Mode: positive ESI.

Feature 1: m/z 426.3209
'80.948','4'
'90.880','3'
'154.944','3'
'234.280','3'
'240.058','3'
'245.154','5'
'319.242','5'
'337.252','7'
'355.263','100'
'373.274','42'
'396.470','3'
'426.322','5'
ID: Tentatively cholic acid, CC(CCC(=O)O)C1CCC2C3C(O)CC4CC(O)CCC4(C)C3CC(O)C12C (C24H40O5, [M+NH4]+). Class: Steroids and steroid derivatives. (p = 0.64).
Peak assignments: 426.322 C24H44NO5+ (precursor); 373.274 C24H37O3+ (loss of 2 H2O + NH3); 355.263 C24H35O2+ (loss of H9NO3); 337.252 C24H33O+ (loss of H11NO4)
Structure candidates for C24H40O5 [M+NH4]+, most likely first: cholic acid, CC(CCC(=O)O)C1CCC2C3C(O)CC4CC(O)CCC4(C)C3CC(O)C12C, p=64%; avicholic acid, CC(CCC(=O)O)C1C(O)CC2C3C(O)CC4CC(O)CCC4(C)C3CCC21C, p=4%; not listed, p=32%

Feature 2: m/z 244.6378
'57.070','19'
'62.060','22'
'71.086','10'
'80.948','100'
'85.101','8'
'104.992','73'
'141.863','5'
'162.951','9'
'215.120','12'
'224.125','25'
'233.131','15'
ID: No annotation.

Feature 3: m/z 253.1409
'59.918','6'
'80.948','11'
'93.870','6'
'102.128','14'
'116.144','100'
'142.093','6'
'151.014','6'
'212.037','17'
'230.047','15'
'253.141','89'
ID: Low-mass fragments fit 116.144 C7H18N+, 102.128 C6H16N+.

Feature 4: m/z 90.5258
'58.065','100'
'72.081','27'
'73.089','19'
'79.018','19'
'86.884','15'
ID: Not annotated.

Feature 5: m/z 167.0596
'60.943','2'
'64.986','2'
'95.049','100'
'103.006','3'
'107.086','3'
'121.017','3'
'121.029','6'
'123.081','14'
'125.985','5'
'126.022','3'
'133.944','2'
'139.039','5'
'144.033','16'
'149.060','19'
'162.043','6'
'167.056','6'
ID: Low-mass fragments fit 95.049 C6H7O+.

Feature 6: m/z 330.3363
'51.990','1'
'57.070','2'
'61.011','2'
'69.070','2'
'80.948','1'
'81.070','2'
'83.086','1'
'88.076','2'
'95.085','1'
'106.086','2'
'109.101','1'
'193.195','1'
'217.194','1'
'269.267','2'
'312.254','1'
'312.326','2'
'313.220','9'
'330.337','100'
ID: Tentative composition C20H44NO2+. (p = 0.90).
Peak assignments: 330.337 C20H44NO2+ (precursor); 312.326 C20H42NO+ (loss of H2O); 109.101 C8H13+; 106.086 C4H12NO2+; 95.085 C7H11+; 88.076 C4H10NO+; 83.086 C6H11+; 81.070 C6H9+; 69.070 C5H9+; 57.070 C4H9+
Structure candidates, most likely first: eicosanoate, CCCCCCCCCCCCCCCCCCCC(=O)O as [M+NH4]+, p=30%; N,N-dimethyl-Safingol, CCCCCCCCCCCCCCCC(O)C(CO)N(C)C as [M+H]+, p=6%; Methyl nonadecanoate, CCCCCCCCCCCCCCCCCCC(=O)OC as [M+NH4]+, p=5%; not listed, p=59%

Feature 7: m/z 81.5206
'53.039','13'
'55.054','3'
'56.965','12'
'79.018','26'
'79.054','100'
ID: No annotation.

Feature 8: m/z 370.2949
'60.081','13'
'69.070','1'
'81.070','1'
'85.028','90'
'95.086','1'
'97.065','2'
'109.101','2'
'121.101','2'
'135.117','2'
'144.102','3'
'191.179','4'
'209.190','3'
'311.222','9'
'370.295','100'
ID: Likely formula C21H40NO4 ([M]+, ion C21H40NO4+). Class: Fatty Acyls. (p = 0.89).
Peak assignments: 370.295 C21H40NO4+ (precursor); 311.222 C18H31O4+ (loss of C3H9N); 191.179 C14H23+; 85.028 C4H5O2+; 60.081 C3H10N+

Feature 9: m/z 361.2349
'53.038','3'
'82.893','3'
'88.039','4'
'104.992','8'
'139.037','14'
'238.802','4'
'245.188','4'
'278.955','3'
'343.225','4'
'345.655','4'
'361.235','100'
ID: Tentative composition C20H34NaO4+.

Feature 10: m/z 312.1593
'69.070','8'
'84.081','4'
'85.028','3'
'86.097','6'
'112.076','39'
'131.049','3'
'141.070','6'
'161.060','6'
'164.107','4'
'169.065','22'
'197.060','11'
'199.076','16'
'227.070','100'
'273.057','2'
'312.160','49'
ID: Likely Piperettine, O=C(C=CC=CC=Cc1ccc2c(c1)OCO2)N1CCCCC1 (C19H21NO3, [M+H]+). Class: Benzodioxoles. (p = 0.72).
Peak assignments: 312.160 C19H22NO3+ (precursor); 227.070 C14H11O3+ from *C(=O)C=CC=CC=Cc1ccc2c(c1)OCO2; 199.076 C13H11O2+ from *C=CC=CC=Cc1ccc2c(c1)OCO2; 197.060 C13H9O2+; 169.065 C12H9O+; 161.060 C10H9O2+; 141.070 C11H9+; 112.076 C6H10NO+ from *C(=O)N1CCCCC1; 86.097 C5H12N+ from *N1CCCCC1; 84.081 C5H10N+ tetrahydropyridinium (piperidine type); 69.070 C5H9+
Structure candidates for C19H21NO3 [M+H]+, most likely first: Piperettine, O=C(C=CC=CC=Cc1ccc2c(c1)OCO2)N1CCCCC1, p=72%; not listed, p=28%

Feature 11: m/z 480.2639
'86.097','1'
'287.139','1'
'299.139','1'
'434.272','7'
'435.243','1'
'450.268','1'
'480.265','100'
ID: Precursor loses CH3NO to 435.243. Low-mass fragments fit 86.097 C5H12N+.

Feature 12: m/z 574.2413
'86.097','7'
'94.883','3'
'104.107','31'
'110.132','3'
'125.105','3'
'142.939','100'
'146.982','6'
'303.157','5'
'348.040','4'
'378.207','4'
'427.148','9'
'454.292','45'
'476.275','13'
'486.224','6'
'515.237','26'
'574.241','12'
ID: Tentative composition C27H45NO6PS2+. (p = 0.62).
Peak assignments: 574.241 C27H45NO6PS2+ (precursor); 486.224 C27H37NO3PS+ (loss of H8O3S); 104.107 C5H14NO+; 86.097 C5H12N+

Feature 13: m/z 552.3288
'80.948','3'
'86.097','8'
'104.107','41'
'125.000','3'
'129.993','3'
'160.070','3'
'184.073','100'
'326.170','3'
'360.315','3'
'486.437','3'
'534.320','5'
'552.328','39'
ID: Tentatively the lipid LPC 18:2;O2 (C26H50NO9P, [M+H]+). (p = 0.90).
Peak assignments: 552.328 C26H51NO9P+ (precursor); 534.320 C26H49NO8P+ (loss of H2O); 184.073 C5H15NO4P+; 104.107 C5H14NO+; 86.097 C5H12N+

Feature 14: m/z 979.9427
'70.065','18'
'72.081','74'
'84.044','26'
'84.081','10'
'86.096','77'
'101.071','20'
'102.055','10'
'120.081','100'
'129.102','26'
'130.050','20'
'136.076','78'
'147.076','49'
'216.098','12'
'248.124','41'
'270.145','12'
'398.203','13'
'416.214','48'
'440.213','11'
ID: Low-mass fragments fit 147.076 C5H11N2O3+, 136.076 C8H10NO+, 130.050 C5H8NO3+, 129.102 C6H13N2O+, 120.081 C8H10N+, 102.055 C4H8NO2+, 101.071 C4H9N2O+, 86.096 C5H12N+, 84.081 C5H10N+, 84.044 C4H6NO+, 72.081 C4H10N+, 70.065 C4H8N+.

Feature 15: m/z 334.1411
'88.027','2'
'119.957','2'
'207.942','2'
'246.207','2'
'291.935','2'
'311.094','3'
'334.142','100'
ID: Ion formula C19H21NNaO3+; adduct and structure open. This ion alone may not settle the call.
